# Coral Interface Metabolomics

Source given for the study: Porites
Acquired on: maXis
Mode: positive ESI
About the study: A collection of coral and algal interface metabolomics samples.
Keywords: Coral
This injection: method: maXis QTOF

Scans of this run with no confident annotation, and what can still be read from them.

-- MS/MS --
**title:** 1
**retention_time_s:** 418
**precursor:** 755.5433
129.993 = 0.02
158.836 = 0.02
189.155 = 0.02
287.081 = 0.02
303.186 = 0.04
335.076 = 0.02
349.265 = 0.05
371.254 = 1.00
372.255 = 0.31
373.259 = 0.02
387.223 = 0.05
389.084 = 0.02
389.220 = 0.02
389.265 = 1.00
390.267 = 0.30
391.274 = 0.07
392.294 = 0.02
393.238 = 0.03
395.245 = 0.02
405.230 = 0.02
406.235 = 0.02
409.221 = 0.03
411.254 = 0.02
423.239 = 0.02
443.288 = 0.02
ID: Best ion formula, uncertain: C44H76NaO8+. (p = 0.51).
Annotated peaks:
  389.265: C22H38NaO4+
  371.254: C22H36NaO3+

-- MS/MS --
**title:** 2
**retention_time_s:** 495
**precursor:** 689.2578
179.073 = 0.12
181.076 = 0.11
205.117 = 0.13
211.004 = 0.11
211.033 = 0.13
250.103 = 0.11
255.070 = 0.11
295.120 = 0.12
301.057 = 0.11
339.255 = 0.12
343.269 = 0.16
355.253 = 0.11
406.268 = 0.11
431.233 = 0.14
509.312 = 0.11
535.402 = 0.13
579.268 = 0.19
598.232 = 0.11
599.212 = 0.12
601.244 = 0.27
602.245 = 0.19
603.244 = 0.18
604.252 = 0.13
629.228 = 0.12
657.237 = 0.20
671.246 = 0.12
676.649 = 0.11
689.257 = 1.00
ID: Best ion formula, uncertain: C37H38N4NaO8+. Another ion of the same compound would help confirm this. (p = 0.73).
Annotated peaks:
  689.257: C37H38N4NaO8+ precursor
  671.246: C37H36N4NaO7+ loss of H2O
  629.228: C36H34N2NaO7+ loss of CH4N2O
  255.070: C7H12N4NaO5+
  250.103: C8H16N3O6+
  211.033: C6H8N2NaO5+
  205.117: C8H17N2O4+
  181.076: C12H9N2+
  179.073: C13H9N+•

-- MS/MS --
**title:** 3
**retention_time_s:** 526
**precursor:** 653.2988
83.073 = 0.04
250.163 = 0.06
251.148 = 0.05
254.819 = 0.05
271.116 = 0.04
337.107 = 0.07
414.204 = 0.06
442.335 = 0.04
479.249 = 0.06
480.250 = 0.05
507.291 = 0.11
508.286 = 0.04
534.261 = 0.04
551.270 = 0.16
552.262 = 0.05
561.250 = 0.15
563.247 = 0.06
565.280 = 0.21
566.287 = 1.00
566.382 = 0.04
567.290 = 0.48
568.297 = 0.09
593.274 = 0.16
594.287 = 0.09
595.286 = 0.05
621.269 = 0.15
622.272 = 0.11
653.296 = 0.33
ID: Ion C37H41N4O7+, likely [M+H]+ of C37H40N4O7; structure open.

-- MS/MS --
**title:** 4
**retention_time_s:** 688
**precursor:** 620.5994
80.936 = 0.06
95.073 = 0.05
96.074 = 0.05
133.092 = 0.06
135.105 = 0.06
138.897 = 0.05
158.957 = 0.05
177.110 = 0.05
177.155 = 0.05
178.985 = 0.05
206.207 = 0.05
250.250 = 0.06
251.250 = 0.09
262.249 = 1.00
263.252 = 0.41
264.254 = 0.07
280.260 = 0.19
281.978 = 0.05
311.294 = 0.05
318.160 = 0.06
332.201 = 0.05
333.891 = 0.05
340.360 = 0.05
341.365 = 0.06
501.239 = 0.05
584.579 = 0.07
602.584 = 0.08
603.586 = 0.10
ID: Best ion formula, uncertain: C40H78NO3+. Some main peaks are unassigned, so the spectrum may be mixed.

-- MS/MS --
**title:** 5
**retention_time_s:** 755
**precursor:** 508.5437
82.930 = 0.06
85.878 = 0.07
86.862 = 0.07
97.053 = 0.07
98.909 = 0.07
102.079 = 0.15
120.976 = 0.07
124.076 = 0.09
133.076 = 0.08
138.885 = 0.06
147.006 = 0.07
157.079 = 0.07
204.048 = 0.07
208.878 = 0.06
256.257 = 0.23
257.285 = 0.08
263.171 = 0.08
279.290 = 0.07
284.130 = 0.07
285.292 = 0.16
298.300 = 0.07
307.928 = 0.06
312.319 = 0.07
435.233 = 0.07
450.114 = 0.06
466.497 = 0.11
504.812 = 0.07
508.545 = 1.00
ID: Mass differences fit C3H6 to 466.497. Low-mass fragments fit 133.076 C8H9N2+, 124.076 C7H10NO+. Formula: undetermined. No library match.
